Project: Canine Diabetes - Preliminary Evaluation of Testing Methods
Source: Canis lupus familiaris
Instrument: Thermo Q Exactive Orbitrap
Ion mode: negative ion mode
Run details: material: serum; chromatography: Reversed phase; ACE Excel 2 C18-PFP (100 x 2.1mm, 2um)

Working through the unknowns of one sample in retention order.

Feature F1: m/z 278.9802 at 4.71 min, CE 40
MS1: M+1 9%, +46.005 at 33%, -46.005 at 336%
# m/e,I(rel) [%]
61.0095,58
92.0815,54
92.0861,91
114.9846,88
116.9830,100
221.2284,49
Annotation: Reads as inorganic or metal-containing ion. (p = 0.80)

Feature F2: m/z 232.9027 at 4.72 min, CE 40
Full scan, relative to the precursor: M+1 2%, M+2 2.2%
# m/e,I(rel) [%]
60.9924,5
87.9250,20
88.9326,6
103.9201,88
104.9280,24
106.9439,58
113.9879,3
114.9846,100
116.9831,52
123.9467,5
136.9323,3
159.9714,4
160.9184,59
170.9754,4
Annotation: Reads as inorganic or metal-containing ion. (p = 0.80)

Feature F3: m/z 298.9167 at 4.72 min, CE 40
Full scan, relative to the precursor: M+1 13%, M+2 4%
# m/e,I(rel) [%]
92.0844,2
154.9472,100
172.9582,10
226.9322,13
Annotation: Reads as inorganic or metal-containing ion. (p = 0.80)

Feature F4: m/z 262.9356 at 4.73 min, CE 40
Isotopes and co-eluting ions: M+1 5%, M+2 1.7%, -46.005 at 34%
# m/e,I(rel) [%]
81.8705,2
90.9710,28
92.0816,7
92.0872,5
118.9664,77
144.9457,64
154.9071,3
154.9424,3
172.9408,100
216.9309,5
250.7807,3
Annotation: Reads as inorganic or metal-containing ion. (p = 0.80)

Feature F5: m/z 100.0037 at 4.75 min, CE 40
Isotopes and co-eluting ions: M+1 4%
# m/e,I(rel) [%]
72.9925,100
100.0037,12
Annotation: Likely formula C3H3NO3 ([M-H]-, ion C3H2NO3-). This scan alone may not settle the call. (p = 0.72).
Ranked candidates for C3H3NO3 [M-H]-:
4-hydroxy-2H-1,2-oxazol-5-one, O=c1o[nH]cc1O, p=8%
2-cyano-2-hydroxyacetic acid, N#CC(O)C(=O)O (in silico), p=5%
1,3-oxazole-4,5-diol, Oc1ncoc1O, p=3%
something else, p=84%
Assigned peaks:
72.9925 C2HO3- loss of HCN
100.0037 precursor

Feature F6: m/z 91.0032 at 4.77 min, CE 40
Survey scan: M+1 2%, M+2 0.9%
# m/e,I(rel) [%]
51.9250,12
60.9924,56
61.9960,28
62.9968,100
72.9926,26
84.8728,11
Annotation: Mass differences fit H2O to 72.9926, CH2O to 60.9924. No confident formula. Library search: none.

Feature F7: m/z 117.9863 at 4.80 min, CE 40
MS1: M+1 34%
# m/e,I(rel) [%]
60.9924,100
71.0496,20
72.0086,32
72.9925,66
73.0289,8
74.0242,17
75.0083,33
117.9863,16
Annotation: Composition C3HO5-; not identified further. What was isolated is the M+1 isotope of that ion. (p = 0.98)

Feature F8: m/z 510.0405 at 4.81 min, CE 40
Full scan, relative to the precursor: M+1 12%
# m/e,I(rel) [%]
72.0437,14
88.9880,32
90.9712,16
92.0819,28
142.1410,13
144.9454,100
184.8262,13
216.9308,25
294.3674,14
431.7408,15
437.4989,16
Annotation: Reads as inorganic or metal-containing ion. (p = 0.65)

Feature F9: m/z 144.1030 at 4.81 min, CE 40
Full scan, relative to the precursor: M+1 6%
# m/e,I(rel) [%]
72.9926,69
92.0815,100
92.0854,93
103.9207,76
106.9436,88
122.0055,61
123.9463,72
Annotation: Composition C7H14NO2-; not identified further. Some main peaks are unassigned, so the spectrum may be mixed.

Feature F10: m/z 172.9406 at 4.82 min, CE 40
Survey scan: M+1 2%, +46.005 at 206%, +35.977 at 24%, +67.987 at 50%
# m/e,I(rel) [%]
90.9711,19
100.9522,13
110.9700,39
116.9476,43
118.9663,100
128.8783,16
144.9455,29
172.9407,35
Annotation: Reads as inorganic or metal-containing ion. (p = 0.80)

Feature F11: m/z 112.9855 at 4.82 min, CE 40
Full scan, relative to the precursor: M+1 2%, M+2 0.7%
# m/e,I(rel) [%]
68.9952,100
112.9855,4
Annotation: Likely Trifluoroacetic acid, O=C(O)C(F)(F)F (C2HF3O2, [M-H]-). Class: Carboxylic acids and derivatives. This scan alone may not settle the call. (p = 0.77).
Ranked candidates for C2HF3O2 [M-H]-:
Trifluoroacetic acid, O=C(O)C(F)(F)F, p=77%
something else, p=23%
Assigned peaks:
68.9952 CF3- loss of CO2
112.9855 precursor

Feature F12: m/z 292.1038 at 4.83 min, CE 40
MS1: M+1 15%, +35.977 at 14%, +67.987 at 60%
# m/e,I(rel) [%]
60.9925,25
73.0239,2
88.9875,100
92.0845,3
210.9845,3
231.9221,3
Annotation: Likely formula C11H19NO8 ([M-H]-, ion C11H18NO8-). (p = 0.74).
Ranked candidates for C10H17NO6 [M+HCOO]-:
Linamarin, CC(C)(C#N)OC1OC(CO)C(O)C(O)C1O, p=10%
something else, p=90%
Assigned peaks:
60.9925 CHO3-
88.9875 C2HO4-

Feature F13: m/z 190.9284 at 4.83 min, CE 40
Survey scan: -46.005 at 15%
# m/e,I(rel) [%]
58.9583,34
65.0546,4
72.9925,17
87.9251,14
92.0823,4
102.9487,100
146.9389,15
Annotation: Reads as inorganic or metal-containing ion. (p = 0.80)

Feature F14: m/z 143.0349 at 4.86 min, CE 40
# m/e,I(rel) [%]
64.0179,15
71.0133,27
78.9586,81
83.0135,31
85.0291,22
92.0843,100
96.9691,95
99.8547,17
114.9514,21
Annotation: Composition C6H7O4-; not identified further. Some main peaks are unassigned, so the spectrum may be mixed.

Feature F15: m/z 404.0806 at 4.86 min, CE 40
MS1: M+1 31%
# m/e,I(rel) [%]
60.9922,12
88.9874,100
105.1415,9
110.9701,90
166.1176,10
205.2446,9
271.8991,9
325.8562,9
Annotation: Reads as inorganic or metal-containing ion. (p = 0.65)
